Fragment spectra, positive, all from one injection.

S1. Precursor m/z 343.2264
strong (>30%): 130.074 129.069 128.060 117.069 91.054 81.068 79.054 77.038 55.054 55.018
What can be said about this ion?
Ion C22H31O3+, likely [M+H]+ of C22H30O3; structure open. Confidence 0.79. Elutes at 2.2 min.
Assigned peaks: 129.069 = C10H9+ | 117.069 = C9H9+ | 91.054 = C7H7+ | 79.054 = C6H7+ | 77.038 = C6H5+ | 55.054 = C4H7+ | 55.018 = C3H3O+

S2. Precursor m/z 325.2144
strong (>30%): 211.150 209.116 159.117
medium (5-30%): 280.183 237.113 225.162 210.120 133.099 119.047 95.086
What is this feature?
Best ion formula, uncertain: C20H30NaO2+. Elutes at 2.2 min.

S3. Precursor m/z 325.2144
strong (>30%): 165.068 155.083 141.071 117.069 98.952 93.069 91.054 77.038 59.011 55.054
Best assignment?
Best ion formula, uncertain: C20H30NaO2+. Confidence 0.69. Elutes at 2.2 min.
Assigned peaks: 117.069 = C9H9+ | 93.069 = C7H9+ | 91.054 = C7H7+ | 77.038 = C6H5+ | 55.054 = C4H7+
Ranked candidates for C20H30O2 [M+Na]+: peretinoin, CC(C)=CCCC(C)=CCCC(C)=CC=CC(C)=CC(=O)O (0.23) | none of these (0.77)

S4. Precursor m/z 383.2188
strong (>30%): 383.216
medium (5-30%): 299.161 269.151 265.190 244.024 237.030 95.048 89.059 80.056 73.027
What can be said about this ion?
Best ion formula, uncertain: C22H32NaO4+. Elutes at 2.2 min.

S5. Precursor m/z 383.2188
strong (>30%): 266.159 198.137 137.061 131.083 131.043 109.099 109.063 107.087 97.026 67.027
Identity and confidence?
Best ion formula, uncertain: C22H32NaO4+. Elutes at 2.2 min.

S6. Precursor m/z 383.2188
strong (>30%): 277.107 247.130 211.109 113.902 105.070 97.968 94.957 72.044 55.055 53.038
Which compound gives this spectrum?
Best ion formula, uncertain: C22H32NaO4+. Elutes at 2.2 min.

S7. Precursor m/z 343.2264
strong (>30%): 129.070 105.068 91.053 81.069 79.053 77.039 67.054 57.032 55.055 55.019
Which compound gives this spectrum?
Ion C22H31O3+, likely [M+H]+ of C22H30O3; structure open. Confidence 0.78. Elutes at 2.2 min.
Assigned peaks: 129.070 = C10H9+ | 91.053 = C7H7+ | 81.069 = C6H9+ | 79.053 = C6H7+ | 77.039 = C6H5+ | 67.054 = C5H7+ | 57.032 = C3H5O+ | 55.055 = C4H7+ | 55.019 = C3H3O+

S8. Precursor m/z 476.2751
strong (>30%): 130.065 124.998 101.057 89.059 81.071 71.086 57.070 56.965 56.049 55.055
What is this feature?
A weak lead: LPE 16:0, C21H44NO7P, [M+Na]+. This scan alone may not settle the call. Confidence 0.68. Elutes at 2.3 min.
Assigned peaks: 130.065 = C9H8N+ | 89.059 = C4H9O2+ | 71.086 = C5H11+ | 57.070 = C4H9+ | 56.049 = C3H6N+

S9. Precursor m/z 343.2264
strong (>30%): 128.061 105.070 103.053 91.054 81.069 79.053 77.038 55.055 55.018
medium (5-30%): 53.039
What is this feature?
Ion C22H31O3+, likely [M+H]+ of C22H30O3; structure open. Confidence 0.79. Elutes at 2.3 min.
Assigned peaks: 128.061 = C10H8+• | 105.070 = C8H9+ | 103.053 = C8H7+ | 91.054 = C7H7+ | 81.069 = C6H9+ | 79.053 = C6H7+ | 77.038 = C6H5+ | 55.055 = C4H7+ | 55.018 = C3H3O+ | 53.039 = C4H5+

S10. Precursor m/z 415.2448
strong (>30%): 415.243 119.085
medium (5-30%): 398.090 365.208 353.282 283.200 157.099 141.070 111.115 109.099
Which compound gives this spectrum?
Best ion formula, uncertain: C23H36NaO5+. This scan alone may not settle the call. Confidence 0.73. Elutes at 2.3 min.
Assigned peaks: 415.243 = C23H36NaO5+ (precursor) | 119.085 = C9H11+

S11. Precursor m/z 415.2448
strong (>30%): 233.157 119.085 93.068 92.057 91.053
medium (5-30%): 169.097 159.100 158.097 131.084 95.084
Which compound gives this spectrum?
Best ion formula, uncertain: C23H36NaO5+. This scan alone may not settle the call. Elutes at 2.3 min.

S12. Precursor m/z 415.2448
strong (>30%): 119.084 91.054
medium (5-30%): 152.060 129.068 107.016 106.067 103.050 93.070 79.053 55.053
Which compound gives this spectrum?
Best ion formula, uncertain: C23H36NaO5+. Elutes at 2.3 min.

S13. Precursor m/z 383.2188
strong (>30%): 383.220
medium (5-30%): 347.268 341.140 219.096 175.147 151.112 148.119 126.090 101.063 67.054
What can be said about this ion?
Best ion formula, uncertain: C22H32NaO4+. Elutes at 2.3 min.

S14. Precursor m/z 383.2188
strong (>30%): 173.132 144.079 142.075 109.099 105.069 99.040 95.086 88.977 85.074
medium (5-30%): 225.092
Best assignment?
Best ion formula, uncertain: C22H32NaO4+. Confidence 0.81. Elutes at 2.3 min.
Assigned peaks: 173.132 = C13H17+ | 105.069 = C8H9+ | 95.086 = C7H11+

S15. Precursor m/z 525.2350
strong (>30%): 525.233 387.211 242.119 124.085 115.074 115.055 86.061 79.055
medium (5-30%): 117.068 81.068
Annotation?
Low-mass fragments fit 79.055 C6H7+. Formula: undetermined. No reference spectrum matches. Elutes at 2.3 min.

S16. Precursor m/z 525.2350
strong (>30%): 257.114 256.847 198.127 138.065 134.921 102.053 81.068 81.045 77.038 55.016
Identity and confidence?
Low-mass fragments fit 138.065 C6H8N3O+, 81.045 C4H5N2+, 77.038 C6H5+. Formula: undetermined. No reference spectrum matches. Elutes at 2.3 min.

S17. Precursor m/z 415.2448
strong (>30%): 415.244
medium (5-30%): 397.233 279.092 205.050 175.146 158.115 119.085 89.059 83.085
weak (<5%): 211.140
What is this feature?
Best ion formula, uncertain: C23H36NaO5+. Confidence 0.66. Elutes at 2.3 min.
Assigned peaks: 415.244 = C23H36NaO5+ (precursor) | 397.233 = C23H34NaO4+ loss of H2O | 119.085 = C9H11+ | 83.085 = C6H11+
Ranked candidates for C23H36O5 [M+Na]+: Viprostol, C=CC(O)(CC=CC1C(O)CC(=O)C1CC=CCCCC(=O)OC)CCCC (0.23) | CCCC1(C(O)CC=CC2C(O)CC(=O)C2CC=CCCCC(=O)O)CCC1 (0.05) | none of these (0.72)

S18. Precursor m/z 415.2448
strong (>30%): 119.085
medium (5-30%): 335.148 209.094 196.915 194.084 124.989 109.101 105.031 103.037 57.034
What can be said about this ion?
Low-mass fragments fit 119.085 C9H11+, 109.101 C8H13+, 57.034 C3H5O+. Formula: undetermined. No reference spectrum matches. Elutes at 2.3 min.

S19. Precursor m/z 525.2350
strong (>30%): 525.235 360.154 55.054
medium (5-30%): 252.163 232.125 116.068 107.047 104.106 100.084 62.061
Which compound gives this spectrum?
Low-mass fragments fit 104.106 C5H14NO+, 55.054 C4H7+. Often a marker: 104.106 (choline); isomers are possible. Formula: undetermined. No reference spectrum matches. Elutes at 2.3 min.

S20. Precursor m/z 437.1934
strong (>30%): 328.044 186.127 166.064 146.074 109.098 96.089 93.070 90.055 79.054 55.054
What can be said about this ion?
Low-mass fragments fit 93.070 C7H9+, 90.055 C3H8NO2+, 79.054 C6H7+, 55.054 C4H7+. Formula: undetermined. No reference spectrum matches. Elutes at 2.3 min.

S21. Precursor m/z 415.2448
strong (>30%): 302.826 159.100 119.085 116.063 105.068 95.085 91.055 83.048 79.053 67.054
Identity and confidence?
Low-mass fragments fit 119.085 C9H11+, 95.085 C7H11+, 91.055 C7H7+, 67.054 C5H7+. Often a marker: 91.055 (benzyl or tropylium); isomers are possible. Formula: undetermined. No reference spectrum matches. Elutes at 2.3 min.

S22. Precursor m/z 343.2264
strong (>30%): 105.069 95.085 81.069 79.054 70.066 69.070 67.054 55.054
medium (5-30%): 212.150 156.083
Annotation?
Low-mass fragments fit 105.069 C8H9+, 95.085 C7H11+, 79.054 C6H7+, 69.070 C5H9+, 67.054 C5H7+, 55.054 C4H7+. Formula: undetermined. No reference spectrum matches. Elutes at 2.3 min.

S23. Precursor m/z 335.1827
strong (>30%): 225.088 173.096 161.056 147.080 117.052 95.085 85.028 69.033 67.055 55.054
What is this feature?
Low-mass fragments fit 95.085 C7H11+, 85.028 C4H5O2+, 67.055 C5H7+, 55.054 C4H7+. Formula: undetermined. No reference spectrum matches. Elutes at 2.3 min.

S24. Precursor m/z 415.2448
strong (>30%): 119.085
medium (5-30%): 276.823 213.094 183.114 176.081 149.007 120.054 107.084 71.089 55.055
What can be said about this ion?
Low-mass fragments fit 119.085 C9H11+. Formula: undetermined. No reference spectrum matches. Elutes at 2.3 min.

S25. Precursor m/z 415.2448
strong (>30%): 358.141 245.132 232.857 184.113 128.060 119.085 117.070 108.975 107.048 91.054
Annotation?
Low-mass fragments fit 119.085 C9H11+, 117.070 C9H9+, 91.054 C7H7+. Often a marker: 91.054 (benzyl or tropylium); isomers are possible. Formula: undetermined. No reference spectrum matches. Elutes at 2.3 min.

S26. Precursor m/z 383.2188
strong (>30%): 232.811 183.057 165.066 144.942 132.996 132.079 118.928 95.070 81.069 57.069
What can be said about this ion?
Best ion formula, uncertain: C22H32NaO4+. Much of the strong signal is not assigned to this ion. Elutes at 2.4 min.

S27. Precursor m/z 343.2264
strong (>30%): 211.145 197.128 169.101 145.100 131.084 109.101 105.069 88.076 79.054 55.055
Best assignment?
Composition C22H31O3+; not identified further. Elutes at 2.4 min.

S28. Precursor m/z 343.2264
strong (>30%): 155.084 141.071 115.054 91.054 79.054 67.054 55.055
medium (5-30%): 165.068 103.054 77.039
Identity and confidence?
Ion C22H31O3+, likely [M+H]+ of C22H30O3; structure open. Confidence 0.78. Elutes at 2.4 min.
Assigned peaks: 155.084 = C12H11+ | 115.054 = C9H7+ | 103.054 = C8H7+ | 91.054 = C7H7+ | 79.054 = C6H7+ | 77.039 = C6H5+ | 67.054 = C5H7+ | 55.055 = C4H7+

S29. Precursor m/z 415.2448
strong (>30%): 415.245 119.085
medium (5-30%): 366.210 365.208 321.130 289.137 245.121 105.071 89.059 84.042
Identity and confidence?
Best ion formula, uncertain: C23H36NaO5+. Confidence 0.54. Elutes at 2.4 min.
Assigned peaks: 415.245 = C23H36NaO5+ (precursor) | 119.085 = C9H11+

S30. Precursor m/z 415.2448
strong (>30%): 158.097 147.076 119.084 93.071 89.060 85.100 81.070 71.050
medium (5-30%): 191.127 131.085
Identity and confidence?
Low-mass fragments fit 147.076 C5H11N2O3+, 131.085 C10H11+, 81.070 C6H9+. Formula: undetermined. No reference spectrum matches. Elutes at 2.4 min.

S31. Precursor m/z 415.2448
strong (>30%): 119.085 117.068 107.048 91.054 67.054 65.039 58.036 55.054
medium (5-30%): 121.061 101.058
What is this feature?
Low-mass fragments fit 119.085 C9H11+, 91.054 C7H7+, 67.054 C5H7+, 65.039 C5H5+, 55.054 C4H7+. Often a marker: 91.054 (benzyl or tropylium); isomers are possible. Formula: undetermined. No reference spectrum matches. Elutes at 2.4 min.

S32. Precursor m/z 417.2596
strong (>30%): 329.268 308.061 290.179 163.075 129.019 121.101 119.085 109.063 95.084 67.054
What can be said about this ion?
Low-mass fragments fit 121.101 C9H13+, 119.085 C9H11+, 95.084 C7H11+, 67.054 C5H7+. Formula: undetermined. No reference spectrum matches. Elutes at 2.4 min.

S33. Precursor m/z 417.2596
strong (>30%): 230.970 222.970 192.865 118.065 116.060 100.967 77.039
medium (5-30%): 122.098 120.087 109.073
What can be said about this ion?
Low-mass fragments fit 118.065 C8H8N+, 77.039 C6H5+. Formula: undetermined. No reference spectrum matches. Elutes at 2.4 min.

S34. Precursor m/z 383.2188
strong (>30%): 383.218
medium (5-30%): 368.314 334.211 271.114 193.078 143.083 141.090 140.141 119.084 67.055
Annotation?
Best ion formula, uncertain: C22H32NaO4+. Elutes at 2.4 min.

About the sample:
Sample origin: Tunicata
Acquired on: 6545 Q-TOF LC/MS
Preparation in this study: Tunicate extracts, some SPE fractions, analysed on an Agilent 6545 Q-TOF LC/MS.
Material: tunicate
Method: Agilent 6545 Q-TOF LC/MS
Project: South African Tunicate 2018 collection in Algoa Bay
